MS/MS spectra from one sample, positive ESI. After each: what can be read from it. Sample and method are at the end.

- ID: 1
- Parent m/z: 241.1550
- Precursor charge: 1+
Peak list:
#1 m/z:58.0655, y:2, ann:C3H8N+ loss of C9H13NO3
#2 m/z:69.0338, y:1, ann:C4H5O+ loss of C8H16N2O2
#3 m/z:70.0653, y:4, ann:C4H8N+ loss of C8H13NO3
#4 m/z:71.0494, y:1, ann:C4H7O+ loss of C8H14N2O2
#5 m/z:84.0809, y:2, ann:C5H10N+ loss of C7H11NO3
#6 m/z:85.0285, y:1, ann:C4H5O2+ loss of C8H16N2O
#7 m/z:86.0601, y:1, ann:C4H8NO+ loss of C8H13NO2
#8 m/z:87.0441, y:7, ann:C4H7O2+ loss of C8H14N2O
#9 m/z:95.0492, y:1, ann:C6H7O+ loss of C6H14N2O2
#10 m/z:97.0285, y:2, ann:C5H5O2+ loss of C7H16N2O
#11 m/z:99.0440, y:3, ann:C5H7O2+ loss of C7H14N2O
#12 m/z:109.0648, y:1, ann:C7H9O+ loss of C5H12N2O2
#13 m/z:112.0869, y:4
#14 m/z:126.0549, y:3, ann:C6H8NO2+ loss of C6H13NO
#15 m/z:128.1069, y:1, ann:C7H14NO+ loss of C5H7NO2
#16 m/z:129.1134, y:2
#17 m/z:138.0545, y:1, ann:C7H8NO2+ loss of C5H13NO
#18 m/z:148.0753, y:2, ann:C9H10NO+ loss of C3H11NO2
#19 m/z:154.0865, y:2, ann:C8H12NO2+ loss of C4H9NO
#20 m/z:154.1085, y:1
#21 m/z:164.0688, y:1
#22 m/z:181.0836, y:1
#23 m/z:194.1173, y:2, ann:C11H16NO2+ loss of CH5NO
#24 m/z:196.0964, y:3, ann:C10H14NO3+ loss of C2H7N
#25 m/z:222.0760, y:1
#26 m/z:222.1118, y:1
#27 m/z:224.0890, y:1
#28 m/z:241.1545, y:100, ann:precursor
Ion C12H21N2O3+, likely [M+NH4]+ of C12H17NO3; structure open. Estimated probability 0.78. Retention 22 s.

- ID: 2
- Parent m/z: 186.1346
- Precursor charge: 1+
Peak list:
#1 m/z:69.0449, y:5
#2 m/z:70.0654, y:100, ann:C4H8N+ loss of C2H12O5
#3 m/z:71.0687, y:4
#4 m/z:81.0336, y:4, ann:C5H5O+ loss of CH15NO4
#5 m/z:81.0700, y:7
#6 m/z:83.0492, y:4, ann:C5H7O+ loss of CH13NO4
#7 m/z:85.0284, y:4
#8 m/z:86.0965, y:4, ann:C5H12N+ loss of CH8O5
#9 m/z:95.0491, y:4
#10 m/z:95.0855, y:4
#11 m/z:97.0648, y:7, ann:C6H9O+ loss of H11NO4
#12 m/z:98.0600, y:5, ann:C5H8NO+ loss of CH12O4
#13 m/z:99.0441, y:6, ann:C5H7O2+ loss of CH13NO3
#14 m/z:109.0648, y:6
#15 m/z:111.0440, y:4
#16 m/z:112.0756, y:6
#17 m/z:123.0803, y:5
#18 m/z:124.0757, y:5
#19 m/z:125.0597, y:5
#20 m/z:126.0549, y:11
#21 m/z:126.1024, y:14
#22 m/z:127.0392, y:4
#23 m/z:140.0705, y:26
#24 m/z:141.0550, y:5
#25 m/z:141.0906, y:4
#26 m/z:168.0653, y:8
#27 m/z:168.1382, y:11
#28 m/z:186.1346, y:10, ann:precursor
Ion formula probably C6H20NO5+. Another ion of the same compound would help confirm this. Estimated probability 0.80. Retention 23 s.

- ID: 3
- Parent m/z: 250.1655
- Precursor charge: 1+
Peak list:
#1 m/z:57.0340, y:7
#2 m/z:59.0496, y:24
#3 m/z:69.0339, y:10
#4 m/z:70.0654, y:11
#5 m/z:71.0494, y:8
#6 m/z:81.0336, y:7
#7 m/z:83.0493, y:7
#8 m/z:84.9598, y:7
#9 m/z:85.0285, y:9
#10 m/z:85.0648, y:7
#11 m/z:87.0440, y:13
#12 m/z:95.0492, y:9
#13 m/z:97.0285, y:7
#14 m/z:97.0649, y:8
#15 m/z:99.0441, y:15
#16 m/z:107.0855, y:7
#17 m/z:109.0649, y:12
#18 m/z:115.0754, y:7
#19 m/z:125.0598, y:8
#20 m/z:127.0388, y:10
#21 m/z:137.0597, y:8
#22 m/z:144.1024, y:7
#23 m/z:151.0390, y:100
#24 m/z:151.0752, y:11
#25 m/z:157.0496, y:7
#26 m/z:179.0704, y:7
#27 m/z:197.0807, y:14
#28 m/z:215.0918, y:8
Ion formula probably C11H24NO5+. Retention 23 s.

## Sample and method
Source: Homo sapiens
Instrument: Q Exactive
Method: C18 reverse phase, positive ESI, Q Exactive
Time: day 3
Material: oral cavity swab
Extract: ethanol-water (9:1)
Keywords: SEED, untargeted metabolomics, fecal
